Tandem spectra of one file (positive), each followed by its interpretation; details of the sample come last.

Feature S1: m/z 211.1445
# STRONG [50-100%]
211.144 [C11H19N2O2+ precursor] 139.039
# MEDIUM [10-50%]
185.081 183.150 [C10H19N2O+ (loss of CO)] 157.050 153.018 111.045 [C6H7O2+] 97.029 [C5H5O2+] 86.097 [C5H12N+] 70.066 [C4H8N+]
# WEAK [0-10%]
194.081 141.102 [C7H13N2O+ (loss of C4H6O)] 129.055 57.035 [C3H5O+]
Annotation?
C11H19N2O2+; most likely C11H18N2O2 as [M+H]+. No structure assigned. (p = 0.86). RT 4.7 min.

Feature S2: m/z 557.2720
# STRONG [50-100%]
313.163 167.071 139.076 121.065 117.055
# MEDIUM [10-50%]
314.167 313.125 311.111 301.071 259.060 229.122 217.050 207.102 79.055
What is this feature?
Low-mass fragments fit 121.065 C8H9O+, 117.055 C5H9O3+, 79.055 C6H7+. RT 4.8 min.

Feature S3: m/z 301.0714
# STRONG [50-100%]
259.060 [C14H11O5+ (loss of C2H2O)]
# MEDIUM [10-50%]
301.071 [C16H13O6+ precursor] 260.064
# WEAK [0-10%]
191.071 101.060
Best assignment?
Tentative composition C16H13O6+. (p = 0.79). RT 4.7 min.

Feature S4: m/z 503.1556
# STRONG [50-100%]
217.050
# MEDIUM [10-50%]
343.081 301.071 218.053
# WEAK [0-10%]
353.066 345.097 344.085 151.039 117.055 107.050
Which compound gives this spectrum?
Ranked ion formulas (unconfirmed): C26H23N4O7+, score 0.08. RT 4.7 min.

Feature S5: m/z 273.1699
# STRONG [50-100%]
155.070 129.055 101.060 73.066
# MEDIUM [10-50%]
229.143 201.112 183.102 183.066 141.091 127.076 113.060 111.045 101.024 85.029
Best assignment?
Low-mass fragments fit 129.055 C6H9O3+, 127.076 C7H11O2+, 113.060 C6H9O2+, 111.045 C6H7O2+, 101.060 C5H9O2+, 101.024 C4H5O3+, 85.029 C4H5O2+. RT 4.8 min.

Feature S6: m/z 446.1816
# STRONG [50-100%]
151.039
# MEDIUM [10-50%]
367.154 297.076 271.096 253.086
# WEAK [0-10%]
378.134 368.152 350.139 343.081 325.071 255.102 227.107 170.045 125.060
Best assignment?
Low-mass fragments fit 125.060 C7H9O2+. Ranked ion formulas (unconfirmed): C23H28NO8+, score 0.43. RT 4.8 min.

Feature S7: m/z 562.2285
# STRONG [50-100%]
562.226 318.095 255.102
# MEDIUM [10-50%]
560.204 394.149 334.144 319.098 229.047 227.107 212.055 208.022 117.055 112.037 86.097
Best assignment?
Low-mass fragments fit 117.055 C5H9O3+, 86.097 C5H12N+. Commonly read as 86.097 (leucine or isoleucine immonium), though other structures fit. RT 4.7 min.

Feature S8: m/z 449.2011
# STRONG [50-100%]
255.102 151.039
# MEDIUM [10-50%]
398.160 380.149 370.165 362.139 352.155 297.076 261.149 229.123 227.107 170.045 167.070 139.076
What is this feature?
Not annotated. RT 4.8 min.

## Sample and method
Species: Fusarium fujikuroi
Instrument: Q Exactive
Study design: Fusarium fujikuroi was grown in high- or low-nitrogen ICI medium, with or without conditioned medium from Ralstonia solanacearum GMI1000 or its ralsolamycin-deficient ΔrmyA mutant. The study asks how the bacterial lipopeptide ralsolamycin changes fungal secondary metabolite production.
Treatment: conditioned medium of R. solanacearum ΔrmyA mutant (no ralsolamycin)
Material: culture extract
Medium: low-nitrogen ICI medium (6 mM NH4NO3)
Study: Fusarium
